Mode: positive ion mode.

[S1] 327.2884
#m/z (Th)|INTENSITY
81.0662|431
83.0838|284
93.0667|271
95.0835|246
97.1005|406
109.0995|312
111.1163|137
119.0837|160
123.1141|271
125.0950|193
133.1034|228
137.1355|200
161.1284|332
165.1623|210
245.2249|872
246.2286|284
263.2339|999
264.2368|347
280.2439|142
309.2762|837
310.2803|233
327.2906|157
Composition C20H39O3+; not identified further. This scan alone may not settle the call. tR 596 s.

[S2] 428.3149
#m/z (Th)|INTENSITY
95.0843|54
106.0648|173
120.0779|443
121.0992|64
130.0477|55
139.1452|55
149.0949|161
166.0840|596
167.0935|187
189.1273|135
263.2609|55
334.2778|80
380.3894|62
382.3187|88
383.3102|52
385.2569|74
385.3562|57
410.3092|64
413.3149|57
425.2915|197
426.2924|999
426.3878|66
Ion formula probably C27H42NO3+. tR 596 s.

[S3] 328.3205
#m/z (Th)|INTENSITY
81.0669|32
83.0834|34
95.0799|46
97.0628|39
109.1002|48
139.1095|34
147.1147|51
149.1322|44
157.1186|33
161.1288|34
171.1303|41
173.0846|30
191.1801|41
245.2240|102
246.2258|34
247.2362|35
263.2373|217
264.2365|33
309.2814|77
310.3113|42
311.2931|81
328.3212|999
Precursor loses NH3 to 311.2931. Fragments with one fitting formula: 109.1002 C8H13+. Formula: undetermined. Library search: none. tR 599 s.

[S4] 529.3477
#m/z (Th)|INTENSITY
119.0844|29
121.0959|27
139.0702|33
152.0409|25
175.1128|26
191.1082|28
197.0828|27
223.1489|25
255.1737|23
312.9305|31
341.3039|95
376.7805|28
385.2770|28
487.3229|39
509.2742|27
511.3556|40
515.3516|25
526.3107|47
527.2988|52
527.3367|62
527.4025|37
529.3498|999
Fragments with one fitting formula: 121.0959 C4H13N2O2+, 119.0844 C9H11+. Formula: undetermined. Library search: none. tR 603 s.

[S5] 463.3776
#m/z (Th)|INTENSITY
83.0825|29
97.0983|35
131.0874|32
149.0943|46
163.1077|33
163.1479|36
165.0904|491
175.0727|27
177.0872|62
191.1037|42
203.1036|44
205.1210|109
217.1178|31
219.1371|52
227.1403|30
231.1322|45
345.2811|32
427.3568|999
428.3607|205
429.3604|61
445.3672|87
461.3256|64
Composition C29H51O4+; not identified further. This scan alone may not settle the call. tR 606 s.

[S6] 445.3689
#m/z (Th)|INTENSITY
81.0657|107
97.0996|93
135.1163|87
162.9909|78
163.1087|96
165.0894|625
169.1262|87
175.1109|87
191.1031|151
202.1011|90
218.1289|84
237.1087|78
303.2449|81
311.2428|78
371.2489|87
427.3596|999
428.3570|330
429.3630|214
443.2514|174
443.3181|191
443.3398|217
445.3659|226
Ion formula probably C29H49O3+. This scan alone may not settle the call. tR 608 s.

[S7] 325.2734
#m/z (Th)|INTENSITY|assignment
81.0665|82|
95.0826|75|
97.1015|57|
99.0762|126|
109.0967|73|
127.1118|52|C8H15O+
137.1309|57|C10H17+
146.1006|41|
149.1295|58|
165.1300|53|
169.0985|68|
169.1221|77|C10H17O2+
185.2010|43|
223.1738|42|
261.2264|77|
277.2102|79|
279.2293|999|C18H31O2+ loss of C2H6O
280.2373|213|
291.1828|51|
298.2358|38|
323.2575|72|
325.2729|368|precursor
C20H37O3+; most likely C20H36O3 as [M+H]+. No structure assigned. Confidence 0.82. tR 609 s.

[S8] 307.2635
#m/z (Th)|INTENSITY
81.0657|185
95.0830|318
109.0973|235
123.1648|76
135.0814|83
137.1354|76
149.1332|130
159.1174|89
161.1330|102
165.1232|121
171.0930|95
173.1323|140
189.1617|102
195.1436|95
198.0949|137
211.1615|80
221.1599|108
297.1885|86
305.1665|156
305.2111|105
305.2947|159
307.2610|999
Ion formula probably C20H35O2+. Some main peaks are unassigned, so the spectrum may be mixed. tR 611 s.

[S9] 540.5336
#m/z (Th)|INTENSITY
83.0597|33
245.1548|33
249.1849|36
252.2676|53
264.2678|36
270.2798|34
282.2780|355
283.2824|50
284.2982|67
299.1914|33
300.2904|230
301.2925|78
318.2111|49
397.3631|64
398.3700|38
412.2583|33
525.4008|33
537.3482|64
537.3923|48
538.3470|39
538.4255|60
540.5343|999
Ion formula probably C34H70NO3+. tR 611 s.

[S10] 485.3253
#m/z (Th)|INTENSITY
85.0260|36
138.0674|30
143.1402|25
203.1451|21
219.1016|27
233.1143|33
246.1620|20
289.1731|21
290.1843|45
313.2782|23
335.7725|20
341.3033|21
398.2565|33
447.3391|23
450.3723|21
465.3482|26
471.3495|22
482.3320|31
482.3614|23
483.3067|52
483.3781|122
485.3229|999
Ion formula probably C30H45O5+. tR 613 s.

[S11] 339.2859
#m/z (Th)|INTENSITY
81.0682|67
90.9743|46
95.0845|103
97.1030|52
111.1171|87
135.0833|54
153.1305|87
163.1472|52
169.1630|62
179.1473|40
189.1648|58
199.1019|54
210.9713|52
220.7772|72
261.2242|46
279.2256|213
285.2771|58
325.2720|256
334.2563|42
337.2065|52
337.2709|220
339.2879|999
Fragments with one fitting formula: 95.0845 C7H11+. Formula: undetermined. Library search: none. tR 614 s.

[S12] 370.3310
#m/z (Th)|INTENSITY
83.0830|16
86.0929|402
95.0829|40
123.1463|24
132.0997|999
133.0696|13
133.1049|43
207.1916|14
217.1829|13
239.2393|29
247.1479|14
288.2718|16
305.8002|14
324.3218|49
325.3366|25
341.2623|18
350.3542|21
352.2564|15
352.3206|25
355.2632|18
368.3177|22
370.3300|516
Composition C22H44NO3+; not identified further. This scan alone may not settle the call. Some main peaks are unassigned, so the spectrum may be mixed. tR 615 s.

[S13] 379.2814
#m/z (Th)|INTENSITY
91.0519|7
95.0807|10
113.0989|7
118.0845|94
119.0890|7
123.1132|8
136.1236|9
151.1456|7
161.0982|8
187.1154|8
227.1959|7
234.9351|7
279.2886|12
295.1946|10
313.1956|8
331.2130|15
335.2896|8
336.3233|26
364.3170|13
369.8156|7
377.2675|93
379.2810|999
Ion formula probably C21H40NaO4+. This scan alone may not settle the call. tR 618 s.

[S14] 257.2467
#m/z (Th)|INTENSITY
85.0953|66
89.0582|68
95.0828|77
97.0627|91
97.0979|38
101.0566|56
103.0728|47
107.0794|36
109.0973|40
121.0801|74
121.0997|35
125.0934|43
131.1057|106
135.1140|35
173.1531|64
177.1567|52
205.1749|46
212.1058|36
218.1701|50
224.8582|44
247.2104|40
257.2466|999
Composition C16H33O2+; not identified further. tR 618 s.

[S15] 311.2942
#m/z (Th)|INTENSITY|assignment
81.0673|74|
83.0829|213|
93.0665|105|
97.0604|81|
97.0993|137|
109.1002|75|C8H13+
111.1160|164|C8H15+
121.0999|281|C9H13+
135.1155|171|C10H15+
149.1314|108|C11H17+
151.1453|123|
153.1235|71|
163.1449|119|
185.1541|86|
195.1778|89|
199.1671|89|C12H23O2+
247.2409|434|C18H31+ loss of C2H8O2
265.2497|545|C18H33O+ loss of C2H6O
266.2554|122|
270.2808|156|
309.2772|201|
311.2933|999|precursor
Likely the lipid FA 18:1 ethyl ester (C20H38O2, [M+H]+). Confidence 0.74. tR 618 s.

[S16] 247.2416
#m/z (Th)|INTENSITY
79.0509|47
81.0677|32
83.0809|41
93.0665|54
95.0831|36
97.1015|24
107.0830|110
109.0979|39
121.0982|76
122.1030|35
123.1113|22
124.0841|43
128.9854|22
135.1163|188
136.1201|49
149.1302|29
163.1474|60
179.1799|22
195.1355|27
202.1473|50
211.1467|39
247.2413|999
Composition C18H31+; not identified further. tR 622 s.

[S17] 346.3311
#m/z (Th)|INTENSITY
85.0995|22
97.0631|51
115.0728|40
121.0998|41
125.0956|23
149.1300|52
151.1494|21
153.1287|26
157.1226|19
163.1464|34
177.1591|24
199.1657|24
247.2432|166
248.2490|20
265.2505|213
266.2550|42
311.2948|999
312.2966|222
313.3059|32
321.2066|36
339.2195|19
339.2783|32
Ion formula probably C20H44NO3+. Another ion of the same compound would help confirm this. tR 625 s.

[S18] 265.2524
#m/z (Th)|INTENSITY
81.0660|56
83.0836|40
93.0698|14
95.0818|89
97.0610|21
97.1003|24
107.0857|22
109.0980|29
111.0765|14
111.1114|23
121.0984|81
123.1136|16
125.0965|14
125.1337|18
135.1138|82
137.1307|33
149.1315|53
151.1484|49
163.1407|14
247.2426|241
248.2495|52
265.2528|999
Fragments with one fitting formula: 149.1315 C11H17+, 97.1003 C7H13+, 93.0698 C7H9+. Formula: undetermined. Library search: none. tR 625 s.

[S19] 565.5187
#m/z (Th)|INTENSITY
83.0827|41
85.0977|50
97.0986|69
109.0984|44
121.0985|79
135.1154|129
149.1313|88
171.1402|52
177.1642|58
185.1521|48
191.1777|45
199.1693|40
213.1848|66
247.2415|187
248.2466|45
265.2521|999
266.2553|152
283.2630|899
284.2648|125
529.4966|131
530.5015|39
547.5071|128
Composition C36H69O4+; not identified further. This scan alone may not settle the call. tR 632 s.

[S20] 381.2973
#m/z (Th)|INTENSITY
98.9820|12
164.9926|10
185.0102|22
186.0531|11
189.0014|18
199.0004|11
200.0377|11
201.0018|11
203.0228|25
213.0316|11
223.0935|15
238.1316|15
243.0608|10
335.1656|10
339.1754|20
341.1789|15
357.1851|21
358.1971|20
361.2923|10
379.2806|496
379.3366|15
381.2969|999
Ion formula probably C21H42NaO4+. This scan alone may not settle the call. tR 632 s.

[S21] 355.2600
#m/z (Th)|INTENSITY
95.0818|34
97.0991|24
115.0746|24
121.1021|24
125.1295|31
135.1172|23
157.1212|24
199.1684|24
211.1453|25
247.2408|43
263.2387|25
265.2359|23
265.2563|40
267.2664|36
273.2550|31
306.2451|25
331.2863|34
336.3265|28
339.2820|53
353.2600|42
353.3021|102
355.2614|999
Fragments with one fitting formula: 157.1212 C9H17O2+, 115.0746 C6H11O2+. Formula: undetermined. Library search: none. tR 632 s.

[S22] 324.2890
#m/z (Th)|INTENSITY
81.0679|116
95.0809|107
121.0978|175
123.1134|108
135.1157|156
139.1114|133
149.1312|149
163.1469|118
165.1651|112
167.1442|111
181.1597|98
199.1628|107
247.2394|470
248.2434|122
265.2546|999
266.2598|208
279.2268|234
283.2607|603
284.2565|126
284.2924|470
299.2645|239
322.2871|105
Composition C20H38NO2+; not identified further. tR 633 s.

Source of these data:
Species: Mus musculus
Mass spectrometer: maXis
Study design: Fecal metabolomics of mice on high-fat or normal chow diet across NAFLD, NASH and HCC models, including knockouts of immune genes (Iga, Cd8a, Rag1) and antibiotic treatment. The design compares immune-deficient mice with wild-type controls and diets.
This injection: antibiotics: none; time: 11 months; treatment: high-fat diet; method: reverse phase C18, ESI positive, maXis Impact HD; extract: ethanol-water (9:1); genotype: Iga knockout; strain: C57Bl/6; material: feces; health: NASH, HCC, no IgA
Title: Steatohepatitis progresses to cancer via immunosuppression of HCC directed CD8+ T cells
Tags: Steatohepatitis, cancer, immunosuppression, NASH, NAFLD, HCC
